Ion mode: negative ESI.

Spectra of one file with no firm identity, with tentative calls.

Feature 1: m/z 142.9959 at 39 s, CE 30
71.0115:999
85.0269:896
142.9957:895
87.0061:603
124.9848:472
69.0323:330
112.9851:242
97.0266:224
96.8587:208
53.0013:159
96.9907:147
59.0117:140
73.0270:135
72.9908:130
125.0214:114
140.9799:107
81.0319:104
Neutral losses: H2O to 124.9848, CH2O to 112.9851, CH2O2 to 96.9907. No formula scored well. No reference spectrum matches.

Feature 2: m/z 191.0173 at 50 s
173.0068:999 (C7H6FO2S- (loss of H2O))
191.0175:742 (precursor)
174.0089:39
Tentative composition C7H8FO3S-. Another ion of the same compound would help confirm this.

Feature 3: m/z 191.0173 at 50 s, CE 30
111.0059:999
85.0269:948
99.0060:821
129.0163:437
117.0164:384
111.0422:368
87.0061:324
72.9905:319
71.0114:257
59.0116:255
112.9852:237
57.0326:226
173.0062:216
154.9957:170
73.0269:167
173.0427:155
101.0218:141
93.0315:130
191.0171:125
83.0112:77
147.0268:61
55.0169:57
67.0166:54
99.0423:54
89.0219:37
Tentative composition C7H8FO3S-. Another ion of the same compound would help confirm this. Some main peaks are unassigned, so the spectrum may be mixed.

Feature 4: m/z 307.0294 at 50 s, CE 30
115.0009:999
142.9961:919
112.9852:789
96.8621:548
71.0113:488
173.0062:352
Tentative composition C10H11O11-. This scan alone may not settle the call. Some main peaks are unassigned, so the spectrum may be mixed.

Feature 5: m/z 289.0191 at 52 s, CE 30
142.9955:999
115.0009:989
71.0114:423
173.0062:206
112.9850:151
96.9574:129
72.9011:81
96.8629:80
Tentative composition C10H9O10-. Another ion of the same compound would help confirm this. Some main peaks are unassigned, so the spectrum may be mixed.

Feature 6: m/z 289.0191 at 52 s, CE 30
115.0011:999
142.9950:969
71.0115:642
Tentative composition C10H9O10-. Another ion of the same compound would help confirm this. Some main peaks are unassigned, so the spectrum may be mixed.

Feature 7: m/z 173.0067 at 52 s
173.0068:999 (precursor)
129.0163:132 (C6H6FS- (loss of CO2))
133.0112:102
130.0190:5
C7H6FO2S-; most likely C7H7FO2S as [M-H]-. No structure assigned.
Candidates for C7H7FO2S [M-H]-, with the chance of each: PMSF, O=S(=O)(F)Cc1ccccc1 (0.26); something else (0.74)

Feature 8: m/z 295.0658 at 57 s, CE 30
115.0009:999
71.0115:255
Tentative composition C10H15O10-. This scan alone may not settle the call. Some main peaks are unassigned, so the spectrum may be mixed.

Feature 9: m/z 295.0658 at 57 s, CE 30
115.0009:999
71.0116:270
Tentative composition C10H15O10-. This scan alone may not settle the call. Some main peaks are unassigned, so the spectrum may be mixed.

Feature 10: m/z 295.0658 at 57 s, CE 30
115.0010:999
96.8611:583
Tentative composition C10H15O10-. This scan alone may not settle the call. Some main peaks are unassigned, so the spectrum may be mixed.

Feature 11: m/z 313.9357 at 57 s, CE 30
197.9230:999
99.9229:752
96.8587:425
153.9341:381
Likely inorganic or metal-containing ion.

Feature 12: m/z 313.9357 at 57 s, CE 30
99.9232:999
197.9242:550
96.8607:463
Likely inorganic or metal-containing ion.

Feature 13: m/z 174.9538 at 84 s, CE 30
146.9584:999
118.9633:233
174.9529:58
Probably not a sample metabolite as such: calcium adduct ion, CaC3H3O6-.

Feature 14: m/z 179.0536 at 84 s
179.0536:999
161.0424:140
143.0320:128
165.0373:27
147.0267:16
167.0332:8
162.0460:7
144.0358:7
Neutral losses: H2O to 161.0424, CH4O to 147.0267, 2 H2O to 143.0320. No formula scored well. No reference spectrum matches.

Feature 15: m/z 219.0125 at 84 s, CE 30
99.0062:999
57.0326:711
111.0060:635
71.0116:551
Tentative composition C7H7O8-. This spectrum alone may not be enough to confirm it. Some main peaks are unassigned, so the spectrum may be mixed.
